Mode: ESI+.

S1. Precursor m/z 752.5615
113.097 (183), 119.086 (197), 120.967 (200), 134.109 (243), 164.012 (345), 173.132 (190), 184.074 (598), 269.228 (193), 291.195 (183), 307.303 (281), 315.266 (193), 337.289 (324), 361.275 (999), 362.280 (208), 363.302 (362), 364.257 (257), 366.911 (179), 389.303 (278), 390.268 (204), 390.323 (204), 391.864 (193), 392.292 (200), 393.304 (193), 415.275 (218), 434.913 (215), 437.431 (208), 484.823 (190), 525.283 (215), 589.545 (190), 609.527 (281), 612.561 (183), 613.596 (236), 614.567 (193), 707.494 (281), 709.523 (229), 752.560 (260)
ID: C43H79NO7P+; most likely C43H78NO7P as [M+H]+. No structure assigned. This scan alone may not settle the call. Confidence 0.70. RT = 9.2 min.
Fragment ions: 752.560 C43H79NO7P+ precursor; 709.523 C41H74O7P+ (loss of C2H5N); 613.596 C42H77O2+ (loss of CH2NO5P); 415.275 C25H37NO4+•; 393.304 C24H41O4+; 390.268 C23H36NO4+; 363.302 C20H44O3P+; 361.275 C23H37O3+; 269.228 C20H29+; 184.074 C5H15NO4P+; 173.132 C13H17+; 164.012 C4H7NO4P+; 119.086 C9H11+; 113.097 C7H13O+

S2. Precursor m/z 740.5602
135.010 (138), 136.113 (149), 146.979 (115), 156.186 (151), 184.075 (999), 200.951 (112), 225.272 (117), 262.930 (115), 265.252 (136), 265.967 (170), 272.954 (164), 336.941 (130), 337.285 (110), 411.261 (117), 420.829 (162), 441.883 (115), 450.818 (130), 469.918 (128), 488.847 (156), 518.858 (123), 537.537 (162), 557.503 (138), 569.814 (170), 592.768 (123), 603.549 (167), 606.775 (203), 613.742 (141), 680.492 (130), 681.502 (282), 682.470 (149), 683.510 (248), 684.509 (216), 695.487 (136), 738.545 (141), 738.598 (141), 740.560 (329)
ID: Best ion formula, uncertain: C42H79NO7P+. This scan alone may not settle the call. RT = 9.3 min

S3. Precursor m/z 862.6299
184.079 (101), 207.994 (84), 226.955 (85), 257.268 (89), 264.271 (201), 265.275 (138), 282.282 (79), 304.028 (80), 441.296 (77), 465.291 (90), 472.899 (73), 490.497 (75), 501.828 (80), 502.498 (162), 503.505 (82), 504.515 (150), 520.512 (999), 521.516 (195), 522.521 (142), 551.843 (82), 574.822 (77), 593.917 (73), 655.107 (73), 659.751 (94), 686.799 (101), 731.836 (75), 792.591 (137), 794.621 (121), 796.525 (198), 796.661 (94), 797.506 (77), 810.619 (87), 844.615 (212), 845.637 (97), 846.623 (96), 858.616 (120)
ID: Likely the lipid Hex2Cer 34:1;O2 (C46H87NO13, [M+H]+). Confidence 0.83. RT = 9.3 min.
Fragment ions: 844.615 C46H86NO12+ (loss of H2O); 792.591 C42H82NO12+ (loss of C4H6O); 520.512 C34H66NO2+; 504.515 C34H66NO+; 282.282 C18H36NO+; 264.271 C18H34N+; 207.994 CH6NO11+

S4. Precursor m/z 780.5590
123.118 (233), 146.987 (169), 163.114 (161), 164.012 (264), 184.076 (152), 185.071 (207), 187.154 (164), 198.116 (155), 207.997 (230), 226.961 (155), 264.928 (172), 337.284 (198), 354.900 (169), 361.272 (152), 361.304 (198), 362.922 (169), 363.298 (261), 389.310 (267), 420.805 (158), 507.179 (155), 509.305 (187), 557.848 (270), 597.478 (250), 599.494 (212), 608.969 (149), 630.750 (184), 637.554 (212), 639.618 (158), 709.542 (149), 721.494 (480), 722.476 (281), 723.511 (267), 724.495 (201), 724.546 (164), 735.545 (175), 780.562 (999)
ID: Best ion formula, uncertain: C44H79NO8P+. RT = 9.4 min

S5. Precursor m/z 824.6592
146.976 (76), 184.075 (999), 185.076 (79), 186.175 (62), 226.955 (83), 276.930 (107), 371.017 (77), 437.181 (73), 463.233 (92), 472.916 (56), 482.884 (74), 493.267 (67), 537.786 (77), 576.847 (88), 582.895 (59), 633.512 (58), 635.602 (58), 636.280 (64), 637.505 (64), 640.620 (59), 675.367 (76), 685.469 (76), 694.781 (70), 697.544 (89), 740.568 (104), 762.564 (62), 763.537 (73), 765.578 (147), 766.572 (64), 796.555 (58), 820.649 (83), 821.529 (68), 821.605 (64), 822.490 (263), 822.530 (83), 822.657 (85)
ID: C48H91NO7P+; most likely C48H90NO7P as [M+H]+. No structure assigned. Confidence 0.74. RT = 9.5 min.
Fragment ions: 635.602 C41H79O4+ (loss of C7H12NO3P); 184.075 C5H15NO4P+

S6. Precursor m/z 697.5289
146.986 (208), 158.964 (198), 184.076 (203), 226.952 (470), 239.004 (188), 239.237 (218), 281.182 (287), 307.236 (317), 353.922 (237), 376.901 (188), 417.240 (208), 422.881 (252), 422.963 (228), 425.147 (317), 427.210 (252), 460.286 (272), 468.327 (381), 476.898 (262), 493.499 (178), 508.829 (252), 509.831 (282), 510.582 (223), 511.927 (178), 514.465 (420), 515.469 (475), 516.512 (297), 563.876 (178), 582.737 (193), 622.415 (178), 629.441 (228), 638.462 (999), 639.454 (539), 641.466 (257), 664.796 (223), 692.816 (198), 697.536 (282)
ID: Best ion formula, uncertain: C37H75N2NaO6P+. This scan alone may not settle the call. RT = 9.6 min

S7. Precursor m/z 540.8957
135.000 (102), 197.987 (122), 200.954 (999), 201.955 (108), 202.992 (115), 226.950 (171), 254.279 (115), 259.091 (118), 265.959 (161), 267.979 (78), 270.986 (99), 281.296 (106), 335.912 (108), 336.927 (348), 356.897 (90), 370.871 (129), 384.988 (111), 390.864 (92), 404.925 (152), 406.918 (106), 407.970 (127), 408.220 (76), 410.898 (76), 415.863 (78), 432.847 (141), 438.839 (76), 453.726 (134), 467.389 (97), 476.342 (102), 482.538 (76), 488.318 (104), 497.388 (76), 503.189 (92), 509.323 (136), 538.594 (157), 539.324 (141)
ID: Reads as inorganic or metal-containing ion. Confidence 0.65. RT = 9.7 min

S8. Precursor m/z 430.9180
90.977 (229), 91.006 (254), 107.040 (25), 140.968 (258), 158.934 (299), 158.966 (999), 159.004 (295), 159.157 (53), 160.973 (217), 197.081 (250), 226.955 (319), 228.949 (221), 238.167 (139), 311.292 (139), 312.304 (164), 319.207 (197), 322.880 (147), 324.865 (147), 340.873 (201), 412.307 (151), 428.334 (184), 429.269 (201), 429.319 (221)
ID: Reads as inorganic or metal-containing ion. This scan alone may not settle the call. Confidence 0.78. RT = 9.7 min

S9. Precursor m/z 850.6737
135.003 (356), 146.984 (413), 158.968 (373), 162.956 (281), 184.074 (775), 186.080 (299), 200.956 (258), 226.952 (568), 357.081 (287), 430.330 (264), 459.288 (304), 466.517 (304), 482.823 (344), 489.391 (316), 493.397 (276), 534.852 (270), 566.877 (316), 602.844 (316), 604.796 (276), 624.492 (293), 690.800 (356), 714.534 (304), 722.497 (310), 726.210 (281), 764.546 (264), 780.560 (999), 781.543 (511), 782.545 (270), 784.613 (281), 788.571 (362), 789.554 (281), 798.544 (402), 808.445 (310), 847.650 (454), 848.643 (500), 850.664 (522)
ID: Best ion formula, uncertain: C50H93NO7P+. Some main peaks are unassigned, so the spectrum may be mixed. RT = 9.8 min

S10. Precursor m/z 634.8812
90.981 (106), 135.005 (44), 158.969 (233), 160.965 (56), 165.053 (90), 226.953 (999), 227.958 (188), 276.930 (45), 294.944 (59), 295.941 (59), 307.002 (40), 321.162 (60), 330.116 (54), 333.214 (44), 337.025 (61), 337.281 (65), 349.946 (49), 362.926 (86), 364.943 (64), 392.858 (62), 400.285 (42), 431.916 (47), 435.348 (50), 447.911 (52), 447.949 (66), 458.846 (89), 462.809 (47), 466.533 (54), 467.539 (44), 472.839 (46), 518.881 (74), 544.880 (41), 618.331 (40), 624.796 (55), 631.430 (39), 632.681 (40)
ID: Reads as inorganic or metal-containing ion. Confidence 0.65. RT = 9.8 min

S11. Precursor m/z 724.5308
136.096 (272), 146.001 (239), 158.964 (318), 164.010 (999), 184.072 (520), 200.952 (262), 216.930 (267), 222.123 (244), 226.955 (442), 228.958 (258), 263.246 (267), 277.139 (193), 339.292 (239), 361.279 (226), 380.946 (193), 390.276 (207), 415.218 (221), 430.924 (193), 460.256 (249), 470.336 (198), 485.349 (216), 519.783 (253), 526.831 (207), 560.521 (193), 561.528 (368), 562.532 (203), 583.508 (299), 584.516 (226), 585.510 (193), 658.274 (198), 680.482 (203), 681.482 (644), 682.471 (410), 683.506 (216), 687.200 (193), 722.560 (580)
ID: Best ion formula, uncertain: C39H76NNaO7P+. RT = 9.9 min

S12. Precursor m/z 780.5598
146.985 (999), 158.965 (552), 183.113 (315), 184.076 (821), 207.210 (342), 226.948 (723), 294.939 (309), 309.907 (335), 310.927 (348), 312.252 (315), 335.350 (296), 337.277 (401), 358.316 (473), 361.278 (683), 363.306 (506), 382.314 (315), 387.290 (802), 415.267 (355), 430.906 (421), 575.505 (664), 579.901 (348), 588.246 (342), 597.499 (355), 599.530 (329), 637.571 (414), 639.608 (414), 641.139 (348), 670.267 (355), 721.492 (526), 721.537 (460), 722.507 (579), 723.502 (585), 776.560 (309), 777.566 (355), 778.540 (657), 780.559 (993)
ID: Ion formula C42H80NNaO8P+; adduct and structure open. Another ion of the same compound would help confirm this. RT = 10.0 min

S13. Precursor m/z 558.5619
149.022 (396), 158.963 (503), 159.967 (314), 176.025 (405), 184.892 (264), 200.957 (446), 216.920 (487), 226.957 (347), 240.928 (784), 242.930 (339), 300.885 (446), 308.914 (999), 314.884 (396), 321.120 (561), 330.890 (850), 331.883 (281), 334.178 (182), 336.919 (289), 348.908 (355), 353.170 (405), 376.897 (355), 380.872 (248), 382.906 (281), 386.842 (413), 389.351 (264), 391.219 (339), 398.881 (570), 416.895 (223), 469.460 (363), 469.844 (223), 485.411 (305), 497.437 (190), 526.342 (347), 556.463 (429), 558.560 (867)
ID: Reads as inorganic or metal-containing ion. Confidence 0.65. RT = 10.0 min

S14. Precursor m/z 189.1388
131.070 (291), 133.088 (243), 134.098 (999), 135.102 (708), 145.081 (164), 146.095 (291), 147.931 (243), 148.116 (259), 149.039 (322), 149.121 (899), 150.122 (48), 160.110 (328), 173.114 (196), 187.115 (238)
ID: Best ion formula, uncertain: C12H17N2+. This scan alone may not settle the call. Some main peaks are unassigned, so the spectrum may be mixed. RT = 10.0 min

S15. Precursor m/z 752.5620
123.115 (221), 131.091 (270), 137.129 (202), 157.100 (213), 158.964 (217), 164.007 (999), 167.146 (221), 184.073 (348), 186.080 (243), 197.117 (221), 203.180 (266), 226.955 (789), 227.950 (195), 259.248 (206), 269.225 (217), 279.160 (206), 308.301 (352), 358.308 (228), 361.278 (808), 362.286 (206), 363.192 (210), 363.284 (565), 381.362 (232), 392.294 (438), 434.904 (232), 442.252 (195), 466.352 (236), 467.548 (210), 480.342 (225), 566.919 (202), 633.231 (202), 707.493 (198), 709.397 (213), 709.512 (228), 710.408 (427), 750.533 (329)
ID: Best ion formula, uncertain: C41H80NNaO7P+. RT = 10.0 min

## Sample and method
Source: Homo sapiens
Mass spectrometer: maXis
Preparation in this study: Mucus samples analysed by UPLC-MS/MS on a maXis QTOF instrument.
Sample metadata: material: sinus mucus
Data set: CF sinusitis samples
